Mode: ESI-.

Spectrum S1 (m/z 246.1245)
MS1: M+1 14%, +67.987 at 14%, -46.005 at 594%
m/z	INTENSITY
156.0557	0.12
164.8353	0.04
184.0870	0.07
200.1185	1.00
Candidate ion formulas, none certain: C13H16N3O2-, score 0.79. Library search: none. Observed at 184 s. Collision energy 35.

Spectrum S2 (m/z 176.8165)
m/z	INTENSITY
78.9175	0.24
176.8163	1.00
Reads as inorganic or metal-containing ion. Observed at 127 s. Collision energy 35.

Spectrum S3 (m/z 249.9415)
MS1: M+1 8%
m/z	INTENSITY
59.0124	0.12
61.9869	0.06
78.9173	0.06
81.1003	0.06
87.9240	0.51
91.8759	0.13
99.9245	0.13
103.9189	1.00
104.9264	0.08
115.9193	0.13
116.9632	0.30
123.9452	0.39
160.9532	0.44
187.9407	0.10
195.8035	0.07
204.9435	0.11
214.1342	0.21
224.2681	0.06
Reads as inorganic or metal-containing ion. Observed at 219 s. Collision energy 35.

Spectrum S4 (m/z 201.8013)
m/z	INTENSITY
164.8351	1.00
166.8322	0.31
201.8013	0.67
Reads as inorganic or metal-containing ion. Observed at 210 s. Collision energy 35.

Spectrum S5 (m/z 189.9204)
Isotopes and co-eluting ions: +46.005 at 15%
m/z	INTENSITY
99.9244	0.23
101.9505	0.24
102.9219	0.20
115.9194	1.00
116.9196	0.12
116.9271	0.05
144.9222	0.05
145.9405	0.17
Reads as inorganic or metal-containing ion. Observed at 278 s. Collision energy 35.

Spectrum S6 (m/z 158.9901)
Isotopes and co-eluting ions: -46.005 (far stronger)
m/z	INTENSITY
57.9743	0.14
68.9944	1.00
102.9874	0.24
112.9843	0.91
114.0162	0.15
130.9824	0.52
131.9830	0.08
Reads as inorganic or metal-containing ion. Observed at 222 s. Collision energy 35.

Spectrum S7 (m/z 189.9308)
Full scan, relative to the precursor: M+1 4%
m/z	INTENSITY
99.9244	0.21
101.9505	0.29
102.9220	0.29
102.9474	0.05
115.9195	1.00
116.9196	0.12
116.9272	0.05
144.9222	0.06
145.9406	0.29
Reads as inorganic or metal-containing ion. Observed at 272 s. Collision energy 35.

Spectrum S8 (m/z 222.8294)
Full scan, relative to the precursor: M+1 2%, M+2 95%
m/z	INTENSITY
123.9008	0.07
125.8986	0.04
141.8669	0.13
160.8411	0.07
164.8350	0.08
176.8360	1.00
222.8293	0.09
Reads as inorganic or metal-containing ion. Observed at 90 s. Collision energy 35.

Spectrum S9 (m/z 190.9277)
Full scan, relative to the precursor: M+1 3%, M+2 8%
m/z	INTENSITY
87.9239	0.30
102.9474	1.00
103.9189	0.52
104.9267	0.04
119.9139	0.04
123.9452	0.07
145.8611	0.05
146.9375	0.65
Reads as inorganic or metal-containing ion. Observed at 192 s. Collision energy 35.

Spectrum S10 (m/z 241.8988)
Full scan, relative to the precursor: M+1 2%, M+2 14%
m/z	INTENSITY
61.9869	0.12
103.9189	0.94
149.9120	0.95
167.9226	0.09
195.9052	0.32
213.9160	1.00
Reads as inorganic or metal-containing ion. Observed at 87 s. Collision energy 35.

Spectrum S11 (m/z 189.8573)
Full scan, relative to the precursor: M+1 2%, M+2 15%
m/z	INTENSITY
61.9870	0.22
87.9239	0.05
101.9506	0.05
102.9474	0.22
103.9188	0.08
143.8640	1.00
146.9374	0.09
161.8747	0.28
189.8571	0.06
Reads as inorganic or metal-containing ion. Observed at 121 s. Collision energy 35.

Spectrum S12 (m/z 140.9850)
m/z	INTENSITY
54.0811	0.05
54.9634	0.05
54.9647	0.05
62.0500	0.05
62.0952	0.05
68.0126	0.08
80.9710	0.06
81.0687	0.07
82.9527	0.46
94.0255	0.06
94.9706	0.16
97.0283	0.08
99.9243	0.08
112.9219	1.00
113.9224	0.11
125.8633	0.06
Reads as inorganic or metal-containing ion. Observed at 276 s. Collision energy 35.

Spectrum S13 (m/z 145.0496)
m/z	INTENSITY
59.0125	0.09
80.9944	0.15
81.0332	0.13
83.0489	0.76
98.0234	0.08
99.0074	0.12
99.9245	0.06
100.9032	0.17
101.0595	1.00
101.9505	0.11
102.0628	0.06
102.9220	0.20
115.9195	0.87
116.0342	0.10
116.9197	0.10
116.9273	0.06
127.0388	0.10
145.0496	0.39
Ion formula C6H9O4-; adduct and structure open. Observed at 215 s. Collision energy 35.

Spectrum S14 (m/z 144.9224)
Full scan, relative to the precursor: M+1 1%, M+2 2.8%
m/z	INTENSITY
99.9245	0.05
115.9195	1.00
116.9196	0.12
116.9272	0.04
Reads as inorganic or metal-containing ion. Observed at 277 s. Collision energy 35.

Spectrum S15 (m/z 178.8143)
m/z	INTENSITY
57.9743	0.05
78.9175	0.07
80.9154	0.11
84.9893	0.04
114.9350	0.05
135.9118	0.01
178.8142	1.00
Reads as inorganic or metal-containing ion. Observed at 124 s. Collision energy 35.

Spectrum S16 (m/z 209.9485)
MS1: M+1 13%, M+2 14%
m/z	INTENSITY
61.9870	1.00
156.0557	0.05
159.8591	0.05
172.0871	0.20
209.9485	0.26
Reads as inorganic or metal-containing ion. Observed at 99 s. Collision energy 35.

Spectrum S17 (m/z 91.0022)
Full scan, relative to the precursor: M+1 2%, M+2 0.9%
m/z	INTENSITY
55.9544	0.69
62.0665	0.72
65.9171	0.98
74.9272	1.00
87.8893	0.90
Reads as inorganic or metal-containing ion. Observed at 191 s. Collision energy 35.

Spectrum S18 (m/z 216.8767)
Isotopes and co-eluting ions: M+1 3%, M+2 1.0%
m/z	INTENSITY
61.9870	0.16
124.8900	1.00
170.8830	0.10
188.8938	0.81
Reads as inorganic or metal-containing ion. Observed at 88 s. Collision energy 35.

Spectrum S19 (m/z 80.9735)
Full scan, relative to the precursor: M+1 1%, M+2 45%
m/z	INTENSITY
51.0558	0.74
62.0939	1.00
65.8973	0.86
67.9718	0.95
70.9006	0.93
Reads as inorganic or metal-containing ion. Observed at 176 s. Collision energy 35.

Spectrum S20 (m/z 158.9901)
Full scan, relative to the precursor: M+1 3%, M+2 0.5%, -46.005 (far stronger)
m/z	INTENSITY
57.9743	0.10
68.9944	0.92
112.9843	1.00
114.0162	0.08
Reads as inorganic or metal-containing ion. Observed at 93 s. Collision energy 35.

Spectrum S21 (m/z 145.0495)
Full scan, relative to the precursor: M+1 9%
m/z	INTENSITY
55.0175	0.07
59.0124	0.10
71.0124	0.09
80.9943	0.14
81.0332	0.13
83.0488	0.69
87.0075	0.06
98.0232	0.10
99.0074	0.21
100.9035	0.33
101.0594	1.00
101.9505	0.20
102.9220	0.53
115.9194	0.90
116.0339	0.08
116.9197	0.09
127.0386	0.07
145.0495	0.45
Ion formula C6H9O4-; adduct and structure open. Observed at 260 s. Collision energy 35.

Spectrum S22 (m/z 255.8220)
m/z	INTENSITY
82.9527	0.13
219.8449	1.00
Reads as inorganic or metal-containing ion. Observed at 296 s. Collision energy 35.

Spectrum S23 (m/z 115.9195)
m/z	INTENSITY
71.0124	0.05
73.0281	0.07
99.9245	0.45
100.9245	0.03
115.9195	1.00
Reads as inorganic or metal-containing ion. Observed at 275 s. Collision energy 35.

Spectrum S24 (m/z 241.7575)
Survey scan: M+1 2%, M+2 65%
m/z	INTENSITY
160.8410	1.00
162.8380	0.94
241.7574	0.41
Reads as inorganic or metal-containing ion. Observed at 129 s. Collision energy 35.

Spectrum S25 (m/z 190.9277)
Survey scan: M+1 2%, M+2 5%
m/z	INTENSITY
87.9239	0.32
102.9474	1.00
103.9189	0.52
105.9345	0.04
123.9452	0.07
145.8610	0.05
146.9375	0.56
Reads as inorganic or metal-containing ion. Observed at 288 s. Collision energy 35.

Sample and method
MS platform: Thermo Q Exactive Orbitrap
Study design: Retinal metabolite changes in transgenic Xenopus laevis after optic nerve crush injury, compared with sham surgery and uninjured contralateral controls. Retinas were sampled 12 and 27 days after injury, with pooled retinas per sample.
Run type: pooled QC
This injection: material: Eye tissue; chromatography: HILIC; Thermo Accucore Amide HILIC (150 x 2.1mm, 2.6um)
Project: Metabolomic analysis of Axon Regeneration in Xenopus laevis Retina
